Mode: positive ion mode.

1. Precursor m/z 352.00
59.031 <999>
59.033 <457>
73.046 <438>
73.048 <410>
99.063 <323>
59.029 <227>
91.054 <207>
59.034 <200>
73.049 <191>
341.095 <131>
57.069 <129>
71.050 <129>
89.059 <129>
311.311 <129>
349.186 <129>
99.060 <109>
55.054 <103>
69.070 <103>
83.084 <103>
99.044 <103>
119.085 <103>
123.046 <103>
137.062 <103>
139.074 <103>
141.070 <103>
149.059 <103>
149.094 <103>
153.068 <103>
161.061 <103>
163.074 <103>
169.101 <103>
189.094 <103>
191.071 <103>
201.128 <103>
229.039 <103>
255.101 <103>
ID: Small ions: 141.070 C11H9+, 91.054 C7H7+, 71.050 C4H7O+, 69.070 C5H9+, 57.069 C4H9+, 55.054 C4H7+. No formula scored well. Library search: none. tR 4.9 min.

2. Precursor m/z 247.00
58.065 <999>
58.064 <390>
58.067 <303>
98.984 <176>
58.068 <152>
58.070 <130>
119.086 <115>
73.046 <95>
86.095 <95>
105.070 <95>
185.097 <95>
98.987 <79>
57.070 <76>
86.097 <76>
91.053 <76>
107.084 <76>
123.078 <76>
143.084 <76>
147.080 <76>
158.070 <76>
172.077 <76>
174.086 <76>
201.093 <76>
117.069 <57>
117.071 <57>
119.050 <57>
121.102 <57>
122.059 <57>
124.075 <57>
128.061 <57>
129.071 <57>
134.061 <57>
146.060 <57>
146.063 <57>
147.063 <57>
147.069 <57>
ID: No formula scored well. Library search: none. tR 4.7 min.

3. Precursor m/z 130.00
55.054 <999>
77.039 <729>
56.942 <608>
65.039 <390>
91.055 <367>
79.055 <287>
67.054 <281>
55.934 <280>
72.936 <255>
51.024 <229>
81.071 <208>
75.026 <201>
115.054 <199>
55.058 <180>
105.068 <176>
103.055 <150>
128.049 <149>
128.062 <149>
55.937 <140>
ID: No formula scored well. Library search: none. tR 6.7 min.

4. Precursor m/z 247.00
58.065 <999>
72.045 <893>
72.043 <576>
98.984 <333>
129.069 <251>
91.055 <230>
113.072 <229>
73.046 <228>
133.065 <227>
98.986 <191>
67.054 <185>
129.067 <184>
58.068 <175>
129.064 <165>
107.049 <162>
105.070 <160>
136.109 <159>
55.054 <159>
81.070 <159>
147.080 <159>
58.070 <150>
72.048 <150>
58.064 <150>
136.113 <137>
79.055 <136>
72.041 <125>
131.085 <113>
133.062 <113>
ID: Small ions: 107.049 C7H7O+, 55.054 C4H7+. No formula scored well. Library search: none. tR 5.4 min.

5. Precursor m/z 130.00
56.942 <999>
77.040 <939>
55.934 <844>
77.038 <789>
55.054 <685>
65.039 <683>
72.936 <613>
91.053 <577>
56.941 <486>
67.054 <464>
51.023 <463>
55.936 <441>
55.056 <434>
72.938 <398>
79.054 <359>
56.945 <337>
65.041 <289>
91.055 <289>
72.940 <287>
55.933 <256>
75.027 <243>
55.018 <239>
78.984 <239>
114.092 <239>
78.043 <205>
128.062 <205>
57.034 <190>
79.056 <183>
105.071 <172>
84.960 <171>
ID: No formula scored well. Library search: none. tR 4.7 min.

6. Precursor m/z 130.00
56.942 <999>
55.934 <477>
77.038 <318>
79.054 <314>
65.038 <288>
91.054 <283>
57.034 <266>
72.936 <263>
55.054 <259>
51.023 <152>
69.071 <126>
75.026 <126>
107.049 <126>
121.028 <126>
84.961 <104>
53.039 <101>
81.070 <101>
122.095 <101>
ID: No formula scored well. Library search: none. tR 4.1 min.

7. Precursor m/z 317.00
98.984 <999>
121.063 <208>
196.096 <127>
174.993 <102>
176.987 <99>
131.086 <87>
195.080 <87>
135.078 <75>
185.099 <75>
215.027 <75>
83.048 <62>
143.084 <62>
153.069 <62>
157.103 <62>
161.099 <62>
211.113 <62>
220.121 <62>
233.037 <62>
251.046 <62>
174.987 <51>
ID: No formula scored well. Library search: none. tR 5.3 min.

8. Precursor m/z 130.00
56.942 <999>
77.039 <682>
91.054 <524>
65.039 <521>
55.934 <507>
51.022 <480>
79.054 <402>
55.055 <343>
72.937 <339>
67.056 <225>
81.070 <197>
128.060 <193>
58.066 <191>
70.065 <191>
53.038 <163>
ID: No formula scored well. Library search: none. tR 6.7 min.

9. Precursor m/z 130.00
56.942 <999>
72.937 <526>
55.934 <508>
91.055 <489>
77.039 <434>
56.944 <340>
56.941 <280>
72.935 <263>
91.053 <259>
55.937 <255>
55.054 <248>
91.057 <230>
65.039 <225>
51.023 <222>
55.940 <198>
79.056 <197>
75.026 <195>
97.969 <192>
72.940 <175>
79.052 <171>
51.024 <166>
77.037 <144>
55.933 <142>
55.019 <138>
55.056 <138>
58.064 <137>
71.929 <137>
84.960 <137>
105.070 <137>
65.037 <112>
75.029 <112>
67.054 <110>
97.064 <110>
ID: No formula scored well. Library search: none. tR 2.5 min.

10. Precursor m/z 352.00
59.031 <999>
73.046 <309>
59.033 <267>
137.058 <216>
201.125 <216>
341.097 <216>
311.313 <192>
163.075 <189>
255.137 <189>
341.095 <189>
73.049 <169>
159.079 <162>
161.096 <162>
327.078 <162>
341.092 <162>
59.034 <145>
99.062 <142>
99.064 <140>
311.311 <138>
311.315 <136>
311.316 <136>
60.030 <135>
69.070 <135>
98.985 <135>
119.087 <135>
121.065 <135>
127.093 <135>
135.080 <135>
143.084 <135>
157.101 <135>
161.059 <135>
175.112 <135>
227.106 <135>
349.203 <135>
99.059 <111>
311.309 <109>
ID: Small ions: 135.080 C9H11O+, 121.065 C8H9O+, 69.070 C5H9+. No formula scored well. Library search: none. tR 5.7 min.

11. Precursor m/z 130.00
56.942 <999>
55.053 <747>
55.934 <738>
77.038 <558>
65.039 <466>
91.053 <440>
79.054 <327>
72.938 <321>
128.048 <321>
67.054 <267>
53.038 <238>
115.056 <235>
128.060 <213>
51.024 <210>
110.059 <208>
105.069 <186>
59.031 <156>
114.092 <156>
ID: No formula scored well. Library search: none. tR 6.3 min.

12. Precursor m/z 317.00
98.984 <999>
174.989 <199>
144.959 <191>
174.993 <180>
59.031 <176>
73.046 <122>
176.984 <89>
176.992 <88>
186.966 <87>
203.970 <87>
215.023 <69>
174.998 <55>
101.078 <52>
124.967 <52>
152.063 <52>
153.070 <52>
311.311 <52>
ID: Reads as inorganic or metal-containing ion. This scan alone may not settle the call. Confidence 0.78. tR 0.5 min.

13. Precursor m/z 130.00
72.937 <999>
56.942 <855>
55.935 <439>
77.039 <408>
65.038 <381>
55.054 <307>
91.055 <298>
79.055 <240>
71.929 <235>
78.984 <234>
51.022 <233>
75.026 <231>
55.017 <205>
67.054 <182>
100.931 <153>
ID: No formula scored well. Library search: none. tR 2.3 min.

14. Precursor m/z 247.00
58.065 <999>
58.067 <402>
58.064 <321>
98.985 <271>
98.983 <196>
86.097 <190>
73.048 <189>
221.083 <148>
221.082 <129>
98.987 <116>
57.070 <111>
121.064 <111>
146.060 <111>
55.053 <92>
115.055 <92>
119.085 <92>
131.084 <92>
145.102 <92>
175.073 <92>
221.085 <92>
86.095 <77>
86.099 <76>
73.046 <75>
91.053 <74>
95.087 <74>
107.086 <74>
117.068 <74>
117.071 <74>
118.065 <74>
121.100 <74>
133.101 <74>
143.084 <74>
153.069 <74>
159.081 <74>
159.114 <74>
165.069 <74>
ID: No formula scored well. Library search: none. tR 4.7 min.

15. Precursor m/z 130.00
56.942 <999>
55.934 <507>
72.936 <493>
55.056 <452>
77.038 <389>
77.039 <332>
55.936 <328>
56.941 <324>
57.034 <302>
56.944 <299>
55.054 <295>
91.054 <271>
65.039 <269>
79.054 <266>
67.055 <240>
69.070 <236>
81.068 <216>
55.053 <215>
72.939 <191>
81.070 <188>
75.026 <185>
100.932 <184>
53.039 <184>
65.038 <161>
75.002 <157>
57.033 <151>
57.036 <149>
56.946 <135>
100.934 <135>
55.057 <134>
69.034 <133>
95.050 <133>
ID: No formula scored well. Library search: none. tR 3.8 min.

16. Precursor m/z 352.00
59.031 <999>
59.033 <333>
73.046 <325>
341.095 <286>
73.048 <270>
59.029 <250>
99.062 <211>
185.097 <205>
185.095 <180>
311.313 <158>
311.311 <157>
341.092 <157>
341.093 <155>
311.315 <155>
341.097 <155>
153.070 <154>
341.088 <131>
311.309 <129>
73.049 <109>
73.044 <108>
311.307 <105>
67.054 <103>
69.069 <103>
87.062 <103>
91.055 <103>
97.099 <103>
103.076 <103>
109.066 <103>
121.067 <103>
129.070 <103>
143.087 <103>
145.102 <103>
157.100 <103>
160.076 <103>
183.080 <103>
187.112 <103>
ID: Small ions: 129.070 C10H9+, 67.054 C5H7+. No formula scored well. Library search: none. tR 4.9 min.

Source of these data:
Species named by the depositors: Water
Sample: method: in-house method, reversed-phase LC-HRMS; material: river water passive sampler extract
